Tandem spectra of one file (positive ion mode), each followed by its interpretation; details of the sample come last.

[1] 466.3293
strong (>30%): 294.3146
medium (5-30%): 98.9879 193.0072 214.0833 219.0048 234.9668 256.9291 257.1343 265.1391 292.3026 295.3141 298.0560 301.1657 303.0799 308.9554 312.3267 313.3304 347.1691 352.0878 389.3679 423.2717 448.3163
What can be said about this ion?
Probably LPE O-18:1, C23H48NO6P, as [M+H]+. Estimated probability 0.76. It comes off at 7.3 min.
Annotated peaks: 312.3267: C20H42NO+ loss of C3H7O5P; 294.3146: C20H40N+ loss of C3H9O6P; 214.0833: C6H17NO5P+

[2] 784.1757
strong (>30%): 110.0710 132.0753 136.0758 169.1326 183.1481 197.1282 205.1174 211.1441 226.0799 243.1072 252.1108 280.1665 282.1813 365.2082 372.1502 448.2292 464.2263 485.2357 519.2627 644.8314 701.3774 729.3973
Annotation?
Fragments with one fitting formula: 136.0758 C8H10NO+, 110.0710 C5H8N3+. No formula scored well. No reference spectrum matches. It comes off at 4.0 min.

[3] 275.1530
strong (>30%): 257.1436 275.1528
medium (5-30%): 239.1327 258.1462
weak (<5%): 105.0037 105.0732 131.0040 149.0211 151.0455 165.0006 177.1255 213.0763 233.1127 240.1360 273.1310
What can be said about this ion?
Mass differences fit H2O to 257.1436, 2 H2O to 239.1327. No formula scored well. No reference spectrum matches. It comes off at 7.0 min.

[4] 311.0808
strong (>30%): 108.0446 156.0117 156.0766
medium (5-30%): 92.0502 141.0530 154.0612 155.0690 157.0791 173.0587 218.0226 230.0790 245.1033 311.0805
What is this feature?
Likely Sulfadimethoxine, COc1cc(NS(=O)(=O)c2ccc(N)cc2)nc(OC)n1 (C12H14N4O4S, [M+H]+). Likely class: Benzene and substituted derivatives. Estimated probability 0.79. It comes off at 3.9 min.
Annotated peaks: 311.0805: C12H15N4O4S+ (precursor); 245.1033: C12H13N4O2+ loss of H2O2S; 218.0226: C6H8N3O4S+ loss of C6H7N; 173.0587: C9H7N3O+•; 156.0766: C6H10N3O2+ loss of C6H5NO2S; 156.0117: C6H6NO2S+ loss of C6H9N3O2; 154.0612: C6H8N3O2+ loss of C6H7NO2S; 108.0446: C6H6NO+; 92.0502: C6H6N+
Structure candidates for C12H14N4O4S [M+H]+, most likely first: Sulfadimethoxine, COc1cc(NS(=O)(=O)c2ccc(N)cc2)nc(OC)n1 0.79; sulphamoprine, COc1cc(OC)nc(NS(=O)(=O)c2ccc(N)cc2)n1 0.09; Sulfadoxine, COc1ncnc(NS(=O)(=O)c2ccc(N)cc2)c1OC 0.05; not listed 0.07

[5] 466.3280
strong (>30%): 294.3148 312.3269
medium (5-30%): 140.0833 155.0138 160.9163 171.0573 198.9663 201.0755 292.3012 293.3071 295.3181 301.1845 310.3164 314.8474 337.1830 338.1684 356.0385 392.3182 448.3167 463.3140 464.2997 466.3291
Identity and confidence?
Probably LPE O-18:1, C23H48NO6P, as [M+H]+. Estimated probability 0.76. It comes off at 7.3 min.
Annotated peaks: 466.3291: C23H49NO6P+ (precursor); 448.3167: C23H47NO5P+ loss of H2O; 312.3269: C20H42NO+ loss of C3H7O5P; 294.3148: C20H40N+ loss of C3H9O6P; 292.3012: C20H38N+ loss of C3H11O6P

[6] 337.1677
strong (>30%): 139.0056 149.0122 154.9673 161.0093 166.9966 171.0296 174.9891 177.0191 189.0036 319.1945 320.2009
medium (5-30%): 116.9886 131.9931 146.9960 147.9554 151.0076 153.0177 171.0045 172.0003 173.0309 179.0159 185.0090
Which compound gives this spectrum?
Reads as metal adduct ion. A better scan would help confirm this. Estimated probability 0.68. It comes off at 8.1 min.

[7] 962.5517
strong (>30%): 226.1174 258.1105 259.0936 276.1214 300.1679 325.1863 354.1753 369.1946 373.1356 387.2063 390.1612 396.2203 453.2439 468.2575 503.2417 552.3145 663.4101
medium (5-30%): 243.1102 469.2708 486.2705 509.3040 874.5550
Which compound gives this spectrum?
No formula scored well. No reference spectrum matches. It comes off at 4.3 min.

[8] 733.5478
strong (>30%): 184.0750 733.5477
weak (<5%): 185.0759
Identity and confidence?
Best ion formula, uncertain: C39H78N2O8P+. This ion alone may not settle the call. Estimated probability 0.84. It comes off at 8.9 min.
Annotated peaks: 733.5477: C39H78N2O8P+ (precursor); 184.0750: C12H10NO+

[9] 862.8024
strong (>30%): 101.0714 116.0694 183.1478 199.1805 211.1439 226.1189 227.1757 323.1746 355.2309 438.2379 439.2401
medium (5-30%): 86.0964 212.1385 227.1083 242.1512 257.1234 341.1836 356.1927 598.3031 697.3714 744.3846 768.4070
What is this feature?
Fragments with one fitting formula: 101.0714 C4H9N2O+, 86.0964 C5H12N+. No formula scored well. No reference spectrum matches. It comes off at 4.3 min.

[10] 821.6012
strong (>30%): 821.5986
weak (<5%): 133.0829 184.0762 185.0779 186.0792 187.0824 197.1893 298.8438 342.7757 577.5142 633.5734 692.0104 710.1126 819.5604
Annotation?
Best ion formula, uncertain: C43H86N2O10P+. Estimated probability 0.51. It comes off at 8.8 min.
Annotated peaks: 821.5986: C43H86N2O10P+ (precursor); 197.1893: C13H25O+; 186.0792: C11H10N2O+•; 185.0779: C4H13N2O6+; 184.0762: C12H10NO+

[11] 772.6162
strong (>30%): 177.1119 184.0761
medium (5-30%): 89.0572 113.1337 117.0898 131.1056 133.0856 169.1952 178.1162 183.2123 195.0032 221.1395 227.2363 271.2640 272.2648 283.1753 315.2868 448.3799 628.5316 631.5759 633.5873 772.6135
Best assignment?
Fragments with one fitting formula: 169.1952 C12H25+. No formula scored well. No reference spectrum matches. It comes off at 8.9 min.

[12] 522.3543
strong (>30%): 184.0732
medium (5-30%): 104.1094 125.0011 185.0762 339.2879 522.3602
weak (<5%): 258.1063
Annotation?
The ion is C26H53NO7P+. A better scan would help confirm this. Estimated probability 0.97. It comes off at 6.7 min.
Annotated peaks: 522.3602: C26H53NO7P+ (precursor); 339.2879: C21H39O3+ loss of C5H14NO4P; 184.0732: C5H15NO4P+

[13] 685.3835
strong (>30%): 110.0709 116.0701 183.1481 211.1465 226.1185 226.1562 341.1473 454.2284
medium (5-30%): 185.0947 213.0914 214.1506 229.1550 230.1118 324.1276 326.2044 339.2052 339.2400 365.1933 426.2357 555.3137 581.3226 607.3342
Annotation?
Fragments with one fitting formula: 116.0701 C5H10NO2+, 110.0709 C5H8N3+. No formula scored well. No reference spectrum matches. It comes off at 4.4 min.

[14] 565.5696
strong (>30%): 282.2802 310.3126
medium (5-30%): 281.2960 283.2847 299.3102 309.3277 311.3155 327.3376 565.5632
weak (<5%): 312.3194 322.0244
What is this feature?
The ion is C36H73N2O2+. A better scan would help confirm this. It comes off at 9.2 min.

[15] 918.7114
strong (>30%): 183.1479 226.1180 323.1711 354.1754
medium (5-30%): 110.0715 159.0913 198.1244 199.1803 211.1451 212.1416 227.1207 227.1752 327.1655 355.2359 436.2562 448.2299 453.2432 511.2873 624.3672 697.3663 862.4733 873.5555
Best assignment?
Fragments with one fitting formula: 159.0913 C10H11N2+. No formula scored well. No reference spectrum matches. It comes off at 4.9 min.

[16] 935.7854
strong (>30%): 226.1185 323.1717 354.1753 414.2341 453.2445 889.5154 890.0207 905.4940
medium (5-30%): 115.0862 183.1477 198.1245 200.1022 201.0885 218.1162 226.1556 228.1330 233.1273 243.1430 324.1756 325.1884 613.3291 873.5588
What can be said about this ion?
Fragments with one fitting formula: 115.0862 C5H11N2O+. No formula scored well. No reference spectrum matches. It comes off at 4.2 min.

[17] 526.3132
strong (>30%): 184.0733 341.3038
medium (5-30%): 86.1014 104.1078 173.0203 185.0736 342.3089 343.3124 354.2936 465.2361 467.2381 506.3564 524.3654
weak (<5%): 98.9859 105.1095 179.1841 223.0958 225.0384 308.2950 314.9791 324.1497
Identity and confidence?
A weak lead: LPS 18:0, C24H48NO9P, [M+H]+. Estimated probability 0.55. It comes off at 7.1 min.
Annotated peaks: 341.3038: C21H41O3+ loss of C3H8NO6P; 308.2950: C20H38NO+; 225.0384: C10H9O6+; 223.0958: C12H15O4+; 184.0733: C5H15NO4P+; 173.0203: C3H10O6P+; 104.1078: C5H14NO+

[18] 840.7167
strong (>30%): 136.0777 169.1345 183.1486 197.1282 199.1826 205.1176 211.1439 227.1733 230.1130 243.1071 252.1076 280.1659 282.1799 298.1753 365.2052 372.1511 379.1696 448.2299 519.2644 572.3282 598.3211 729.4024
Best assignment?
Fragments with one fitting formula: 169.1345 C9H17N2O+. No formula scored well. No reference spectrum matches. It comes off at 4.2 min.

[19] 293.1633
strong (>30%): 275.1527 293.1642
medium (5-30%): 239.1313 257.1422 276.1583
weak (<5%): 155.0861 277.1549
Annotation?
Mass differences fit H2O to 275.1527, 2 H2O to 257.1422, 3 H2O to 239.1313. No formula scored well. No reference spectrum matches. It comes off at 7.0 min.

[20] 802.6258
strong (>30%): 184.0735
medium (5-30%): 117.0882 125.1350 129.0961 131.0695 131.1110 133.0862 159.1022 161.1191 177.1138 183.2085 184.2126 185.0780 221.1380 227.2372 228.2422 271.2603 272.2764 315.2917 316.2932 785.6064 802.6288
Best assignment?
Fragments with one fitting formula: 159.1022 C8H15O3+, 133.0862 C6H13O3+. No formula scored well. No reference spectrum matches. It comes off at 8.6 min.

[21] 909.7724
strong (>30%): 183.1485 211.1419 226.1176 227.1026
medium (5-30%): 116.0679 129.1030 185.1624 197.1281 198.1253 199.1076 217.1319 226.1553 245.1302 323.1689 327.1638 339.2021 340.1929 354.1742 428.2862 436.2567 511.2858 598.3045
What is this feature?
Fragments with one fitting formula: 129.1030 C6H13N2O+. No formula scored well. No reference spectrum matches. It comes off at 4.9 min.

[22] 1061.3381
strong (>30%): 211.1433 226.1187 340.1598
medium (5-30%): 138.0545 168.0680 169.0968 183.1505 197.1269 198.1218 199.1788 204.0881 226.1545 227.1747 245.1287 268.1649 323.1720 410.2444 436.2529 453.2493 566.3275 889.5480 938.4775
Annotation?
No formula scored well. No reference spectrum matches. It comes off at 5.1 min.

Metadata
Organism: Homo sapiens
Mass spectrometer: maXis
Clinical group: healthy
Method: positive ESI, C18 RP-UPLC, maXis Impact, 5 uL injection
Extract: methanol-water (4:1)
Material: breast milk
Accession: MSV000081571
